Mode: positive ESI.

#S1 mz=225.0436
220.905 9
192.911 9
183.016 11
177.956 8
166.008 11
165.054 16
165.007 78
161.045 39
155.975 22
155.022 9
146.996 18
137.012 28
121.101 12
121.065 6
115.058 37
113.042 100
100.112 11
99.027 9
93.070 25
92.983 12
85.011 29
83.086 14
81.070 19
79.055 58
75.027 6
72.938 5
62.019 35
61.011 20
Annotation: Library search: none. Formula: undetermined. Low-mass fragments fit 161.045 C6H9O5+, 121.065 C8H9O+, 93.070 C7H9+, 83.086 C6H11+, 81.070 C6H9+, 79.055 C6H7+. Observed at 188 s.

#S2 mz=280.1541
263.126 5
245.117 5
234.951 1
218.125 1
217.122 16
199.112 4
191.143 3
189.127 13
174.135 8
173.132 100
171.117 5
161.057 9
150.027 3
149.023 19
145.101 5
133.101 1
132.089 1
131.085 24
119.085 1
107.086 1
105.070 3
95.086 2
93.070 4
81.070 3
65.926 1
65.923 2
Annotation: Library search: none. Formula: undetermined. Low-mass fragments fit 173.132 C13H17+, 171.117 C13H15+, 131.085 C10H11+. Observed at 192 s.

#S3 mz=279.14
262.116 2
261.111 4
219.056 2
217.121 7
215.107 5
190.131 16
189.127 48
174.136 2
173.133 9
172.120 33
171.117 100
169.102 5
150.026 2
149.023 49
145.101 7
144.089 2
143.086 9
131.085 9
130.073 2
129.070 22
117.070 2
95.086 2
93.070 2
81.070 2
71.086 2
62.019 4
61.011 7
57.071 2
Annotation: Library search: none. Formula: undetermined. Low-mass fragments fit 173.133 C13H17+, 171.117 C13H15+, 169.102 C13H13+, 143.086 C11H11+, 131.085 C10H11+, 129.070 C10H9+. Observed at 199 s.

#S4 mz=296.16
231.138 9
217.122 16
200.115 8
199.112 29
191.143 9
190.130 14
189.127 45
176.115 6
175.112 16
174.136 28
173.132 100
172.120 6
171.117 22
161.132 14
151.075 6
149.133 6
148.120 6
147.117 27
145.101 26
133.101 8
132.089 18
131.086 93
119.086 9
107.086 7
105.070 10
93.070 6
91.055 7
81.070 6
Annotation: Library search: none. Formula: undetermined. Low-mass fragments fit 171.117 C13H15+, 131.086 C10H11+, 119.086 C9H11+, 107.086 C8H11+, 105.070 C8H9+, 93.070 C7H9+, 91.055 C7H7+, 81.070 C6H9+. Observed at 206 s.

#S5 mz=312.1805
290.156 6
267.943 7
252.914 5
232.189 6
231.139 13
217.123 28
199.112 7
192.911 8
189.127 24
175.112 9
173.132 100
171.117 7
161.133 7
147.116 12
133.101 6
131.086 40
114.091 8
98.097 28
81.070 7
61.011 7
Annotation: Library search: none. Formula: undetermined. Low-mass fragments fit 173.132 C13H17+, 161.133 C12H17+, 131.086 C10H11+, 114.091 C6H12NO+, 98.097 C6H12N+, 81.070 C6H9+. Observed at 206 s.

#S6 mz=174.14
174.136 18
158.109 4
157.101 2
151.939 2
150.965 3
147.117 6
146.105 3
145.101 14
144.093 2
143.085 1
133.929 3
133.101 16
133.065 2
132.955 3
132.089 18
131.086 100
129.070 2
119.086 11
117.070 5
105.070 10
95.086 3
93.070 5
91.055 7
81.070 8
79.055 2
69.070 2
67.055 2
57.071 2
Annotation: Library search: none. Formula: undetermined. Low-mass fragments fit 131.086 C10H11+, 119.086 C9H11+, 105.070 C8H9+. Observed at 207 s.

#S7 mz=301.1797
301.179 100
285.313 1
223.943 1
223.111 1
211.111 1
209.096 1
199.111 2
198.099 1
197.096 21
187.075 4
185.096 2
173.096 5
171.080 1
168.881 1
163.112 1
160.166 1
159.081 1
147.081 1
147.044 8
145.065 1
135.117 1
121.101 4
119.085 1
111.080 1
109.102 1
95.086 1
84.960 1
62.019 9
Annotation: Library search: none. Formula: undetermined. Low-mass fragments fit 111.080 C7H11O+, 95.086 C7H11+. Observed at 213 s.

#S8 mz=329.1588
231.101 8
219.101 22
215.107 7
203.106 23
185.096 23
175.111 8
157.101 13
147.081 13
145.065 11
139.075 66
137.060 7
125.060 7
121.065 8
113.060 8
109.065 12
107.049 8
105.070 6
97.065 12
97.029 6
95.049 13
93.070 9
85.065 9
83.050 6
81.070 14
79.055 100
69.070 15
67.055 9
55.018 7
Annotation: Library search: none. Formula: undetermined. Low-mass fragments fit 125.060 C7H9O2+, 121.065 C8H9O+, 113.060 C6H9O2+, 109.065 C7H9O+, 107.049 C7H7O+, 105.070 C8H9+, 97.065 C6H9O+, 97.029 C5H5O2+, 95.049 C6H7O+, 93.070 C7H9+, 85.065 C5H9O+, 83.050 C5H7O+, 81.070 C6H9+, 79.055 C6H7+, 69.070 C5H9+, 67.055 C5H7+, 55.018 C3H3O+. Observed at 245 s.

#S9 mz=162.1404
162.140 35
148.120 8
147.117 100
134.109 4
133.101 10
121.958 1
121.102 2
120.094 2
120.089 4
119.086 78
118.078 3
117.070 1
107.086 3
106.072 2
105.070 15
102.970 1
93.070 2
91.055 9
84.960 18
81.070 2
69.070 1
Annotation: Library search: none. Formula: undetermined. Low-mass fragments fit 119.086 C9H11+, 105.070 C8H9+, 91.055 C7H7+. Observed at 249 s.

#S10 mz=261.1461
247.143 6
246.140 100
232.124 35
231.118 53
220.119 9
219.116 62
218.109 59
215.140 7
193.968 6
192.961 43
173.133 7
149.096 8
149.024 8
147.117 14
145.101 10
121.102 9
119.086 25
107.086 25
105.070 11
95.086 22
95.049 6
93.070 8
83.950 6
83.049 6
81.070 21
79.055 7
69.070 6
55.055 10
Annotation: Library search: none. Formula: undetermined. Low-mass fragments fit 149.096 C10H13O+, 119.086 C9H11+, 107.086 C8H11+, 105.070 C8H9+, 95.086 C7H11+, 95.049 C6H7O+, 93.070 C7H9+, 83.049 C5H7O+, 81.070 C6H9+, 79.055 C6H7+, 69.070 C5H9+. Observed at 252 s.

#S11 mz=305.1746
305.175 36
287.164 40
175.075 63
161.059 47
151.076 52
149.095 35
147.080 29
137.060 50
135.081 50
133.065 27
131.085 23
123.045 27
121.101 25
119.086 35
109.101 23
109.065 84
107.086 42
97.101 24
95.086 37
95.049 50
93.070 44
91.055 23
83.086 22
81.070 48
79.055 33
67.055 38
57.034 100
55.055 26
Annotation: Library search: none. Formula: undetermined. Low-mass fragments fit 135.081 C9H11O+, 131.085 C10H11+, 123.045 C7H7O2+, 119.086 C9H11+, 109.101 C8H13+, 109.065 C7H9O+, 107.086 C8H11+, 97.101 C7H13+, 95.086 C7H11+, 95.049 C6H7O+, 93.070 C7H9+, 91.055 C7H7+, 83.086 C6H11+, 81.070 C6H9+, 79.055 C6H7+, 67.055 C5H7+. Observed at 253 s.

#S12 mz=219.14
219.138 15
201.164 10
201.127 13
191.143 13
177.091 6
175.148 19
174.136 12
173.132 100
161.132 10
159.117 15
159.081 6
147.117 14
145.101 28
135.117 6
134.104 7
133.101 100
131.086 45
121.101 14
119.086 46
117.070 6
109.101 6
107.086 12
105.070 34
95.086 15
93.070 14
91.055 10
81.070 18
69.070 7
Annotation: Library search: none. Formula: undetermined. Low-mass fragments fit 131.086 C10H11+, 119.086 C9H11+, 117.070 C9H9+, 109.101 C8H13+, 107.086 C8H11+, 105.070 C8H9+, 95.086 C7H11+, 93.070 C7H9+, 91.055 C7H7+, 81.070 C6H9+, 69.070 C5H9+. Observed at 265 s.

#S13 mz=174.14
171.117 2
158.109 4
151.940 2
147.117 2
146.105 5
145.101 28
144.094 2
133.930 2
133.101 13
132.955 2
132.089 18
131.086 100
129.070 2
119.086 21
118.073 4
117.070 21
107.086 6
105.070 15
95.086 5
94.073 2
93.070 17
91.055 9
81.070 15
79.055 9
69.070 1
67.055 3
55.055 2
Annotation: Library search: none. Formula: undetermined. Low-mass fragments fit 131.086 C10H11+, 119.086 C9H11+, 117.070 C9H9+, 107.086 C8H11+, 105.070 C8H9+, 95.086 C7H11+. Observed at 266 s.

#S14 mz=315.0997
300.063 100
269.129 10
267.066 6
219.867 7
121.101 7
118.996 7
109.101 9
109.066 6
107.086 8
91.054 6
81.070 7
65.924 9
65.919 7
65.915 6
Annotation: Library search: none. Formula: undetermined. Low-mass fragments fit 109.101 C8H13+, 107.086 C8H11+, 91.054 C7H7+, 81.070 C6H9+. Observed at 266 s.

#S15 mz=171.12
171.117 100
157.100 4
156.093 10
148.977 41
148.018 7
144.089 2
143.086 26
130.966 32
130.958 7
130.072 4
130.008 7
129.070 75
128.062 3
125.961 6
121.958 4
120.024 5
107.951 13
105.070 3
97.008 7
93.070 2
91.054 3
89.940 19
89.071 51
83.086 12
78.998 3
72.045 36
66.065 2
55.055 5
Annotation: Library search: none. Formula: undetermined. Low-mass fragments fit 83.086 C6H11+. Observed at 266 s.

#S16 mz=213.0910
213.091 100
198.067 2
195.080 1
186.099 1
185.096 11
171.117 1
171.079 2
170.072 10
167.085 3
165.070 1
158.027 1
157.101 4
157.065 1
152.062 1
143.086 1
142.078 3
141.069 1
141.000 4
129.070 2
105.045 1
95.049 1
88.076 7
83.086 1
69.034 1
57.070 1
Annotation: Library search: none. Formula: undetermined. Low-mass fragments fit 157.101 C12H13+, 143.086 C11H11+, 129.070 C10H9+, 105.045 C6H5N2+, 95.049 C6H7O+, 88.076 C4H10NO+, 69.034 C4H5O+, 57.070 C4H9+. Observed at 269 s.

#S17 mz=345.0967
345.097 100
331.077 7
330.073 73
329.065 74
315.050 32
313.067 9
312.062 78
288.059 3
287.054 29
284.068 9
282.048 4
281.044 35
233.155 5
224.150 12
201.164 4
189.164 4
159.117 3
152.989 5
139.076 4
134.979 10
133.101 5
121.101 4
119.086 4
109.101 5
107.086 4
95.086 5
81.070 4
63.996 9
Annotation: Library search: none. Formula: undetermined. Low-mass fragments fit 119.086 C9H11+, 109.101 C8H13+, 107.086 C8H11+, 95.086 C7H11+, 81.070 C6H9+. Observed at 272 s.

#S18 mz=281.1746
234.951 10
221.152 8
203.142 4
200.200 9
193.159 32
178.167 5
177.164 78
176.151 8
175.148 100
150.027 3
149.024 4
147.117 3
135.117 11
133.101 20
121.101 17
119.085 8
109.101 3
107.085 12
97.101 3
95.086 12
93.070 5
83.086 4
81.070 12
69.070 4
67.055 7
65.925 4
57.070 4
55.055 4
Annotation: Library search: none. Formula: undetermined. Low-mass fragments fit 119.085 C9H11+, 107.085 C8H11+, 95.086 C7H11+, 81.070 C6H9+, 67.055 C5H7+. Observed at 274 s.

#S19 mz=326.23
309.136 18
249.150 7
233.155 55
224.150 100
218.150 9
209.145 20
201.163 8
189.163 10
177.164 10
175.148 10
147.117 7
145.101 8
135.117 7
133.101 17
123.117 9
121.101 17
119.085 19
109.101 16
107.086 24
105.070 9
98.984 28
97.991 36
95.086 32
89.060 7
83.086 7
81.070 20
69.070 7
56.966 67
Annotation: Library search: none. Formula: undetermined. Low-mass fragments fit 123.117 C9H15+, 119.085 C9H11+, 109.101 C8H13+, 107.086 C8H11+, 105.070 C8H9+, 95.086 C7H11+, 89.060 C4H9O2+, 83.086 C6H11+, 81.070 C6H9+, 69.070 C5H9+. Observed at 275 s.

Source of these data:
Organism: Euphorbiaceae
Acquired on: Q-Exactive Plus
Preparation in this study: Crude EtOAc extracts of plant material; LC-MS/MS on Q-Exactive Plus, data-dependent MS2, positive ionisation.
Extract: ethyl acetate
Setting: New Caledonia
Method: Q-Exactive Plus, ddMS2, positive mode
Material: plant crude extract
Project: New Caledonian Euphorbiaceae part2
